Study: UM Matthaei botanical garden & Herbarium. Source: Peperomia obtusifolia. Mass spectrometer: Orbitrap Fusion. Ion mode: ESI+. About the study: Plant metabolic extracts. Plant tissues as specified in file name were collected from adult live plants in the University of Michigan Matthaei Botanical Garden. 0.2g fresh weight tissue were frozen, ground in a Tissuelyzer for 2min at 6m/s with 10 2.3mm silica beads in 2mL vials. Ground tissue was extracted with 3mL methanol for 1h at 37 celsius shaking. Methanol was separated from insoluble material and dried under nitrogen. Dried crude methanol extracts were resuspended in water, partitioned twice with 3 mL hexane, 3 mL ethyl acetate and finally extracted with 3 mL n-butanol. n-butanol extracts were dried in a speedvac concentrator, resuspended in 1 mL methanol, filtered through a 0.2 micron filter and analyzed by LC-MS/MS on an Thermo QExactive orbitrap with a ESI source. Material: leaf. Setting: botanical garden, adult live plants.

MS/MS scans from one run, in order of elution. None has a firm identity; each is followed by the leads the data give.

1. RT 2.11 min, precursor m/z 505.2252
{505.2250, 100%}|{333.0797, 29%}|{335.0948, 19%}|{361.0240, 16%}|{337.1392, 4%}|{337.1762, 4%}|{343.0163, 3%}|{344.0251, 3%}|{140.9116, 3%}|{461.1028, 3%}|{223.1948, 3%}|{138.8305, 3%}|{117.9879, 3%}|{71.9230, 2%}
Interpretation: Ion formula C21H38NaO12+; adduct and structure open. A better scan would help confirm this. Confidence 0.95.

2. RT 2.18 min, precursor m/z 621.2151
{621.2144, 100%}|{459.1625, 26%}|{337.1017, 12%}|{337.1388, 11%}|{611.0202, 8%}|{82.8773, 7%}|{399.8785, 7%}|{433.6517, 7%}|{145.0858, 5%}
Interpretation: Main product ions: 459.1625 C22H28NaO9+, 145.0858 C7H13O3+. Tentative composition C28H38NaO14+. Confidence 0.80.

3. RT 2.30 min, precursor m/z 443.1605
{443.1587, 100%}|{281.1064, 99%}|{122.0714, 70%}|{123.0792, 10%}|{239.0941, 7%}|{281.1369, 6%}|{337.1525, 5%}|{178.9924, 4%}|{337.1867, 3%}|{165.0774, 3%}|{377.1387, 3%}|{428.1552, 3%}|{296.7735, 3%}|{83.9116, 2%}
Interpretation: Peaks explained: 239.0941 C9H19O5S+, 122.0714 C6H8N3+. Tentative composition C18H27N4O7S+. Confidence 0.67.
Ranked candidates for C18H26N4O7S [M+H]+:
- Cc1ncc(Cn2c(C)c(CCOC3OC(CO)C(O)C(O)C3O)sc2=O)c(N)n1 (in silico): 17%
- something else: 83%

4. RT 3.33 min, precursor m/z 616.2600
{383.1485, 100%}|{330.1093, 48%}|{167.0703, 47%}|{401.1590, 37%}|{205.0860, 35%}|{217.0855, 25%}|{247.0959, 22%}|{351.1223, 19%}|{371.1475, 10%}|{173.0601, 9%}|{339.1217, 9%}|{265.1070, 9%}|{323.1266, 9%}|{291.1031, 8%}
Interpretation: Fragment formulas: 205.0860 C12H13O3+, 167.0703 C9H11O3+. C28H42NO14+; most likely C28H38O14 as [M+NH4]+. No structure assigned. Likely class: Lignan glycosides. Confidence 0.98.

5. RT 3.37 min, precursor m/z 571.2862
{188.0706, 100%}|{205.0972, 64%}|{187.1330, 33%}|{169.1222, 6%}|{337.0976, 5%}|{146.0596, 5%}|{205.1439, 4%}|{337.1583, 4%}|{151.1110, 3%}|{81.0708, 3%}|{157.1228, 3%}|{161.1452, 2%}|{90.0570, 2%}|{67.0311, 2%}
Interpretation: Tentative composition C27H43N2O11+. Another ion of the same compound would help confirm this. Confidence 0.66.

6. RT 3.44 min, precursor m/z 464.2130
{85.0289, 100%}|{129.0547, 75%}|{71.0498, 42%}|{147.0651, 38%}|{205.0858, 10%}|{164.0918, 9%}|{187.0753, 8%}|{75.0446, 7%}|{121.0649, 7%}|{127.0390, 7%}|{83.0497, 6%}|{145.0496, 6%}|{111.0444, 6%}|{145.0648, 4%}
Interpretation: Fragments: 205.0858 C12H13O3+, 164.0918 C6H14NO4+, 147.0651 C6H11O4+, 129.0547 C6H9O3+, 85.0289 C4H5O2+, 71.0498 C4H7O+. [M+NH4]+ of C20H30O11; a weak lead is CC1OC(OCC2OC(OCCc3ccc(O)cc3)C(O)C(O)C2O)C(O)C(O)C1O or something close to it. Likely class: Organooxygen compounds. Confidence 0.51.
Ranked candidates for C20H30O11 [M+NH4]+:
- crosatoside B, CC1OC(OC2C(OCCc3ccc(O)cc3)OC(CO)C(O)C2O)C(O)C(O)C1O: 8%
- CC1OC(OCC2OC(Oc3ccc(CCO)cc3)C(O)C(O)C2O)C(O)C(O)C1O: 7%
- CC1OC(OCC2OC(OCCc3ccc(O)cc3)C(O)C(O)C2O)C(O)C(O)C1O: 5%
- something else: 80%

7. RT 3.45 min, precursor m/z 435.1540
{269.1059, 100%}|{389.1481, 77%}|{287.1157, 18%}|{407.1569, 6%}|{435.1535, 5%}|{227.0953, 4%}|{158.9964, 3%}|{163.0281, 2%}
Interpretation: Likely metal adduct ion. Confidence 0.74.

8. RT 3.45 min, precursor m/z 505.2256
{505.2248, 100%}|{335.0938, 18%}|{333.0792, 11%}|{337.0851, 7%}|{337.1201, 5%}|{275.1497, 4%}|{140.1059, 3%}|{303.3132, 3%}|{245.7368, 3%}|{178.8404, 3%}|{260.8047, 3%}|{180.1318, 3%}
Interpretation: Fragment formulas: 335.0938 C11H20NaO10+, 333.0792 C11H18NaO10+, 275.1497 C13H23O6+. Tentative composition C21H38NaO12+. Confidence 0.84.
Ranked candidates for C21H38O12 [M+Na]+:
- CC(C)(O)C1CCC(C)(OC2OC(COC3OCC(O)C(O)C3O)C(O)C(O)C2O)C(O)C1: 11%
- something else: 89%

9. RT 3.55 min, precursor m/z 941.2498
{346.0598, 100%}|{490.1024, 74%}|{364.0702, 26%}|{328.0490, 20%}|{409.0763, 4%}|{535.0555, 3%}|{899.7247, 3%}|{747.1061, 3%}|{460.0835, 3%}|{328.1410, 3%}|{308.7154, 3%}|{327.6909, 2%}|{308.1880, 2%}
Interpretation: Tentative composition C39H50NaO25+. Another ion of the same compound would help confirm this. Confidence 0.67.

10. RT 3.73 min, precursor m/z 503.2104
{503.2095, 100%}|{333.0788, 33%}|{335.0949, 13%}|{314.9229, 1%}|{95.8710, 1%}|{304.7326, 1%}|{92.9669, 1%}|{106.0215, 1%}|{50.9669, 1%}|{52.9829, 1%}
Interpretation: Tentative composition C21H36NaO12+. Confidence 0.84.

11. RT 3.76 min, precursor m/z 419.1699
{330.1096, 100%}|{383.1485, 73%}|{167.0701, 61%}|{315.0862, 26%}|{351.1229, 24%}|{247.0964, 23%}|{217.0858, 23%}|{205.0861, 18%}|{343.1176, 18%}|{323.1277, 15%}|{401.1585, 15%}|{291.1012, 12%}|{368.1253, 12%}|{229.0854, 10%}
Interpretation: Main product ions: 383.1485 C22H23O6+, 351.1229 C21H19O5+, 315.0862 C17H15O6+, 167.0701 C9H11O3+. Tentatively syringaresinol, COc1cc(C2OCC3C(c4cc(OC)c(O)c(OC)c4)OCC23)cc(OC)c1O (C22H26O8, [M+H]+). Confidence 0.66.
Ranked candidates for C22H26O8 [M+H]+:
- syringaresinol, COc1cc(C2OCC3C(c4cc(OC)c(O)c(OC)c4)OCC23)cc(OC)c1O: 66%
- something else: 34%

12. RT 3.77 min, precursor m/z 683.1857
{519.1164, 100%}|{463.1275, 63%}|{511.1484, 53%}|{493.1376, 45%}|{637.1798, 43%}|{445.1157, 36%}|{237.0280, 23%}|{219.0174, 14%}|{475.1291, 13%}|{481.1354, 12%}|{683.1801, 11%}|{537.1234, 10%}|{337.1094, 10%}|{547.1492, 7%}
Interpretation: Formula candidates: C36H31N2O12+, score 0.25. Losses from the precursor: CH2O2 to 637.1798.

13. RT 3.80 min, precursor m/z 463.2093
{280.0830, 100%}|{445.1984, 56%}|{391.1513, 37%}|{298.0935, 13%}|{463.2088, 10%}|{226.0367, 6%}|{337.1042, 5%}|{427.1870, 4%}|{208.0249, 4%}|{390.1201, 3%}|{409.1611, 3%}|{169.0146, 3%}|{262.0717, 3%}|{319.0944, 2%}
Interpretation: Losses from the precursor: H2O to 445.1984.

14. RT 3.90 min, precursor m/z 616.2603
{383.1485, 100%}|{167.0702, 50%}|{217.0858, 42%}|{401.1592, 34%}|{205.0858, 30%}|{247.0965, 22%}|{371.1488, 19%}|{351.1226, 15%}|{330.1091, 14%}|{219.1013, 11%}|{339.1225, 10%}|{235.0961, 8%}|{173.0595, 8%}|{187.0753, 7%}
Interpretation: Fragments: 217.0858 C13H13O3+, 167.0702 C9H11O3+. C28H42NO14+; most likely C28H38O14 as [M+NH4]+. No structure assigned. Likely class: Lignan glycosides. Confidence 0.99.

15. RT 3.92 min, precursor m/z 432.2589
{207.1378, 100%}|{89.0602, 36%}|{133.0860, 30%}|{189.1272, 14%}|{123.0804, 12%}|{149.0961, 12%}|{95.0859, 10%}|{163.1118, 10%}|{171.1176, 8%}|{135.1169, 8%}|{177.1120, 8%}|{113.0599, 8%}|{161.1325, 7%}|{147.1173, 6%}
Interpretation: Fragment formulas: 207.1378 C13H19O2+, 89.0602 C4H9O2+. C21H38NO8+; most likely C21H34O8 as [M+NH4]+. No structure assigned. Confidence 0.76.

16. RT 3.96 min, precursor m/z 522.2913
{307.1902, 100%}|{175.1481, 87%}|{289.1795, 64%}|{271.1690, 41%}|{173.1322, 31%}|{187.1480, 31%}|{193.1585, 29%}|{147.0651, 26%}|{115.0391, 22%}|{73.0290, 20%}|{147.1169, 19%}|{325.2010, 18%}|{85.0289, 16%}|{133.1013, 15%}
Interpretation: Assigned ions: 271.1690 C18H23O2+, 175.1481 C13H19+. C24H44NO11+; most likely C24H40O11 as [M+NH4]+. No structure assigned. Confidence 0.98.

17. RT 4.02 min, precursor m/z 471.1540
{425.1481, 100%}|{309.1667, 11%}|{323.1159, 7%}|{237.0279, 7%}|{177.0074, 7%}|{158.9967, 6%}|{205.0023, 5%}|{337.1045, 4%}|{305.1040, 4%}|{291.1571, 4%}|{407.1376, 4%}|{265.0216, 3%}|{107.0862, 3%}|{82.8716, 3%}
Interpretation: Formula candidates: C19H27N4O8S+, score 0.13. Losses from the precursor: CH2O2 to 425.1481.

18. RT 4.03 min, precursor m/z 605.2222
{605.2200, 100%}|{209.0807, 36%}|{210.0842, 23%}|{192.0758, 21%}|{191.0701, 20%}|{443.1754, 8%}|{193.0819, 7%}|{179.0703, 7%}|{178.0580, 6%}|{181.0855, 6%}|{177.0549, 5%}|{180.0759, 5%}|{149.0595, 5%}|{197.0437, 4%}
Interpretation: Assigned ions: 209.0807 C11H13O4+, 191.0701 C11H11O3+, 181.0855 C10H13O3+, 179.0703 C10H11O3+. Tentative composition C28H38NaO13+. Confidence 0.51.

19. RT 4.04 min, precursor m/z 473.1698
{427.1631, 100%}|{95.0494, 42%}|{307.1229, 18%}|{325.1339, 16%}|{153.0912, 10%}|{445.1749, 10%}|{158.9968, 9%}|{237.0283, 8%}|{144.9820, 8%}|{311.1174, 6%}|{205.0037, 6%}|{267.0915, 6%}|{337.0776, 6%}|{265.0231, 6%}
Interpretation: Formula candidates: C19H29N4O8S+, score 0.11. Losses from the precursor: CH2O2 to 427.1631. Fragments with one fitting formula: 95.0494 C6H7O+.

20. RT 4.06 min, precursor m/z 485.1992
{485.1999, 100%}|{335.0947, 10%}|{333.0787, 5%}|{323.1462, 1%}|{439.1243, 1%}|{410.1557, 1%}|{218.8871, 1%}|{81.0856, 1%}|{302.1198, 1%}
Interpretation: Tentative composition C21H34NaO11+. Confidence 0.80.

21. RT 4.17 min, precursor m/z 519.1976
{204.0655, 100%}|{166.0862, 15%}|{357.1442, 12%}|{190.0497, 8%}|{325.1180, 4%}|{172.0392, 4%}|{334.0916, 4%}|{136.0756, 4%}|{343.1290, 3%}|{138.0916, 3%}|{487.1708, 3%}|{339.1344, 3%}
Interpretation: Tentative composition C25H31N2O10+. Another ion of the same compound would help confirm this. Confidence 0.69.

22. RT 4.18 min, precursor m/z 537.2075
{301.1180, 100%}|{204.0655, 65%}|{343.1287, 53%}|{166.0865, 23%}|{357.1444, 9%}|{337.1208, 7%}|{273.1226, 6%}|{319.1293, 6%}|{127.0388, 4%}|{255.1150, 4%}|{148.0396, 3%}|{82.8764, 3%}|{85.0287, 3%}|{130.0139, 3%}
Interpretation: Fragments: 301.1180 C16H17N2O4+, 204.0655 C11H10NO3+. Tentative composition C25H33N2O11+. Confidence 0.70.

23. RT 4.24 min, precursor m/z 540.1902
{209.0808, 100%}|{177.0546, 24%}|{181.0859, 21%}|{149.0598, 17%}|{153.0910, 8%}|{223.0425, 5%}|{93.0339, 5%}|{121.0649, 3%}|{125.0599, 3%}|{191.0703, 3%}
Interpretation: Formula candidates: C21H34NO15+, score 0.52. If C21H34NO15+: main product ions: 209.0808 C11H13O4+, 177.0546 C10H9O3+.

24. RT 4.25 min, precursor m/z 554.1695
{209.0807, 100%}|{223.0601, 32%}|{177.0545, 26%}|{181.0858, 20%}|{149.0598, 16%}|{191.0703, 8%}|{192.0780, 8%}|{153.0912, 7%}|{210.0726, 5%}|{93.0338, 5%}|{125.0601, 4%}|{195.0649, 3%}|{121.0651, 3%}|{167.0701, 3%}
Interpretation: Formula candidates: C25H32NO11S+, score 0.76; C21H32NO16+, score 0.18. If C25H32NO11S+: assigned ions: 223.0601 C11H11O5+, 209.0807 C11H13O4+, 191.0703 C11H11O3+, 181.0858 C10H13O3+, 177.0545 C10H9O3+, 149.0598 C9H9O2+.

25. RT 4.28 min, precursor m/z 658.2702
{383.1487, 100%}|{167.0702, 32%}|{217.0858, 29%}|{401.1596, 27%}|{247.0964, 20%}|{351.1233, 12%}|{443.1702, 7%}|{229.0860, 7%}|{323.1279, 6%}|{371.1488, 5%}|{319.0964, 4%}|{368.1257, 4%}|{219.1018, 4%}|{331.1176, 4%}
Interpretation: Main product ions: 217.0858 C13H13O3+, 167.0702 C9H11O3+. C30H44NO15+; most likely C30H40O15 as [M+NH4]+. No structure assigned. Likely class: Lignan glycosides. Confidence 0.98.

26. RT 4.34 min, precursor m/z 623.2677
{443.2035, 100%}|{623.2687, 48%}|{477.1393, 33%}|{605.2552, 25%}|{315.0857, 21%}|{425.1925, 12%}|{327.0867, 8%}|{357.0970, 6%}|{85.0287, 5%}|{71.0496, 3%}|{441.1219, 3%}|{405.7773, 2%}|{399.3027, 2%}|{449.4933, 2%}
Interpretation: Peaks explained: 605.2552 C29H42NaO12+, 443.2035 C23H32NaO7+. Tentative composition C29H44NaO13+. Confidence 0.87.

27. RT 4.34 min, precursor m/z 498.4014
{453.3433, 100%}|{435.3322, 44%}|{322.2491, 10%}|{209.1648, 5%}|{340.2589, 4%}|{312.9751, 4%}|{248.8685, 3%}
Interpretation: Losses from the precursor: C2H7N to 453.3433.

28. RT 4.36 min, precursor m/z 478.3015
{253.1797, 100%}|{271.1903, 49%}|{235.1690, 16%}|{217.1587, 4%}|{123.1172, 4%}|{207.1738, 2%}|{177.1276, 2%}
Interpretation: C23H44NO9+; most likely C23H40O9 as [M+NH4]+. No structure assigned. A better scan would help confirm this. Confidence 0.91.

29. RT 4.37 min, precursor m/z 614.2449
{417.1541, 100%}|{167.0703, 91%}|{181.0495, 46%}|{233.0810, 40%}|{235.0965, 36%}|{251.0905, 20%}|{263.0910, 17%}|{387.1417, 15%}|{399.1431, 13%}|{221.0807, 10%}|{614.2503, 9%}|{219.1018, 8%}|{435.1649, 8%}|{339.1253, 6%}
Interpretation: Fragment formulas: 417.1541 C22H25O8+, 233.0810 C13H13O4+, 181.0495 C9H9O4+, 167.0703 C9H11O3+. [M+NH4]+ of C28H36O14; a weak lead is COc1cc(C(=O)C2COC(c3cc(OC)c(OC4OC(CO)C(O)C(O)C4O)c(OC)c3)C2CO)cc(OC)c1O or something close to it. Likely class: Lignan glycosides. Confidence 0.51.
